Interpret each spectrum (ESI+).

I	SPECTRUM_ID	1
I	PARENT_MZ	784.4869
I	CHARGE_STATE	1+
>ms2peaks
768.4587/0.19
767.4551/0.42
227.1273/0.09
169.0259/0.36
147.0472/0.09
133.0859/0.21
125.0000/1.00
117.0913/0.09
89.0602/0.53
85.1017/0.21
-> By mass alone: 133.0859 C6H13O3+, 117.0913 C6H13O2+, 89.0602 C4H9O2+, 85.1017 C6H13+. Possible markers: 133.0859 (polyethylene glycol unit), 89.0602 (polyethylene glycol unit). No formula scored well. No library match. Observed at 298 s.

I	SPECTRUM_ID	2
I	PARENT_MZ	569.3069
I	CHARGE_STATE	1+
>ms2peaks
569.3052/1.00 <C24H51NaO11P+ (precursor)>
490.3433/0.30
489.3394/0.91 <C24H50NaO8+ (HPO3 lost)>
427.3029/0.12 <C22H44NaO6+>
227.1274/0.19 <C12H19O4+>
189.1121/0.15 <C9H17O4+>
153.0911/0.13 <C9H13O2+>
125.0979/0.20
107.0874/0.13
95.0874/0.14
-> Likely formula C24H51O11P ([M+Na]+, ion C24H51NaO11P+). This ion alone may not settle the call. Confidence 0.76. Observed at 295 s.

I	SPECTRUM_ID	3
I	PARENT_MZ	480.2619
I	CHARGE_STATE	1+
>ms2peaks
284.1721/0.12
283.1690/0.44 <C19H23O2+>
223.0996/0.08
189.1273/0.25 <C13H17O+>
149.0232/0.12 <C8H5O3+>
147.0804/0.07 <C10H11O+>
137.0597/0.17 <C8H9O2+>
108.0528/0.08
107.0494/1.00 <C7H7O+>
85.0290/0.08 <C4H5O2+>
-> [M+NH4]+ of C25H34O8; a weak lead is OCC1OC(OC(CCCCc2ccc(O)cc2)CCc2ccc(O)cc2)C(O)C(O)C1O or something close to it. Class: Diarylheptanoids. Confidence 0.67. Observed at 203 s.
Possible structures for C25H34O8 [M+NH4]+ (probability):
- OCC1OC(OC(CCCCc2ccc(O)cc2)CCc2ccc(O)cc2)C(O)C(O)C1O (67%)
- OCC1OC(Oc2ccc(CCCCC(O)CCc3ccc(O)cc3)cc2)C(O)C(O)C1O (3%)
- not listed (30%)

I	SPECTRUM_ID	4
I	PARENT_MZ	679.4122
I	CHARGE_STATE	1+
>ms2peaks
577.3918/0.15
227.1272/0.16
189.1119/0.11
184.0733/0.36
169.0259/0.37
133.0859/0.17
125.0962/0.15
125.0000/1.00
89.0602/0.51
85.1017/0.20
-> By mass alone: 133.0859 C6H13O3+, 89.0602 C4H9O2+, 85.1017 C6H13+. Possible markers: 133.0859 (polyethylene glycol unit), 89.0602 (polyethylene glycol unit). No formula scored well. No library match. Observed at 297 s.

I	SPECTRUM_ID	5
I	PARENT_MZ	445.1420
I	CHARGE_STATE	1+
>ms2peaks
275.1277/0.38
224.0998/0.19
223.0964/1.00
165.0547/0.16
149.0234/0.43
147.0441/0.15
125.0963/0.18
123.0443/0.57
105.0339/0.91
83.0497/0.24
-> By mass alone: 123.0443 C7H7O2+, 83.0497 C5H7O+. Ranked ion formulas (unconfirmed): C22H25N2O6S+ (97% of fragment height). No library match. Observed at 202 s.

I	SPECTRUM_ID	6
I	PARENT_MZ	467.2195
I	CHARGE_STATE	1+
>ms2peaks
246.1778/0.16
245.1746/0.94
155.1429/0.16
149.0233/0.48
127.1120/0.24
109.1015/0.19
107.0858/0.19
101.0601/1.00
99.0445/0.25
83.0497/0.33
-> By mass alone: 127.1120 C8H15O+, 109.1015 C8H13+, 107.0858 C8H11+, 101.0601 C5H9O2+, 99.0445 C5H7O2+, 83.0497 C5H7O+. No formula scored well. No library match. Observed at 263 s.

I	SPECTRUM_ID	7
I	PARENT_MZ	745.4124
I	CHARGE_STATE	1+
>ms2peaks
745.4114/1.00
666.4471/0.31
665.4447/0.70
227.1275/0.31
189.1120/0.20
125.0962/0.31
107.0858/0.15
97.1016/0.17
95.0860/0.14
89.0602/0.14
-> By mass alone: 107.0858 C8H11+, 97.1016 C7H13+, 95.0860 C7H11+, 89.0602 C4H9O2+. Possible markers: 89.0602 (polyethylene glycol unit). Ranked ion formulas (unconfirmed): C41H61O12+ (93% of fragment height). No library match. Observed at 298 s.

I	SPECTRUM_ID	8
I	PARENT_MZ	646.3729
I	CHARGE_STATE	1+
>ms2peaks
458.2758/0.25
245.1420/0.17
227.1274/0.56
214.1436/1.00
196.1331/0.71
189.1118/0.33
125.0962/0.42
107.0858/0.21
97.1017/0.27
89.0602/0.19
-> By mass alone: 107.0858 C8H11+, 97.1017 C7H13+, 89.0602 C4H9O2+. Possible markers: 89.0602 (polyethylene glycol unit). No formula scored well. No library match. Observed at 269 s.

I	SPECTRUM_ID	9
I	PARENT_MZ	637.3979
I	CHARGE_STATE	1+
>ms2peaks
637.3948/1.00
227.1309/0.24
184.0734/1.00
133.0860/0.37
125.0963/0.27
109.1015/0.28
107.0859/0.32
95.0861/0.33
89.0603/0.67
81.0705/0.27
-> By mass alone: 133.0860 C6H13O3+, 109.1015 C8H13+, 107.0859 C8H11+, 95.0861 C7H11+, 89.0603 C4H9O2+, 81.0705 C6H9+. Possible markers: 133.0860 (polyethylene glycol unit), 89.0603 (polyethylene glycol unit). No formula scored well. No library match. Observed at 314 s.

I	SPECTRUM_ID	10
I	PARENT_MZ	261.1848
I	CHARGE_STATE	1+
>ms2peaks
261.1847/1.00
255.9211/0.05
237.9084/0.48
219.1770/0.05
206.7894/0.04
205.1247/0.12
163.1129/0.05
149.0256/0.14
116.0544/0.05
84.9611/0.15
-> Best ion formula, uncertain: C17H25O2+. This spectrum alone may not be enough to confirm it. Observed at 503 s.

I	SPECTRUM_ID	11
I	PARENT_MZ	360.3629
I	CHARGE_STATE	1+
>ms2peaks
360.3625/0.51 <C25H46N+ (precursor)>
240.2683/0.14 <C16H34N+>
163.0752/0.17
120.0906/0.11
119.0857/1.00 <C9H11+>
105.0350/0.08
91.0557/0.06
89.0603/0.07
87.0454/0.03
85.1026/0.03
-> Likely formula C25H46N ([M]+, ion C25H46N+). Class: Benzene and substituted derivatives. A better scan would help confirm this. Confidence 0.91. Observed at 380 s.
Possible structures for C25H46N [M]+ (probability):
- (4-ethylphenyl)methyl-dimethyl-tetradecylazanium, CCCCCCCCCCCCCC[N+](C)(C)Cc1ccc(CC)cc1 (42%)
- not listed (58%)

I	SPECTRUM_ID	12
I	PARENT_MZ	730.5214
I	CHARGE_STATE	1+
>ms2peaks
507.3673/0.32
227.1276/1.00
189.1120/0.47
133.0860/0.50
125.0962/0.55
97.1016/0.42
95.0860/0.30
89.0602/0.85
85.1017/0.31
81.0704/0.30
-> By mass alone: 133.0860 C6H13O3+, 97.1016 C7H13+, 95.0860 C7H11+, 89.0602 C4H9O2+, 85.1017 C6H13+, 81.0704 C6H9+. Possible markers: 133.0860 (polyethylene glycol unit), 89.0602 (polyethylene glycol unit). No formula scored well. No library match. Observed at 338 s.

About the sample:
Listed for the study as a whole: Homo sapiens, environmental samples
Mass spectrometer: Orbitrap (Q-Exactive)
Study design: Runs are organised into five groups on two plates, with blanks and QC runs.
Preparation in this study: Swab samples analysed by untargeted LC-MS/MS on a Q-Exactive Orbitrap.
Run details: material: swab
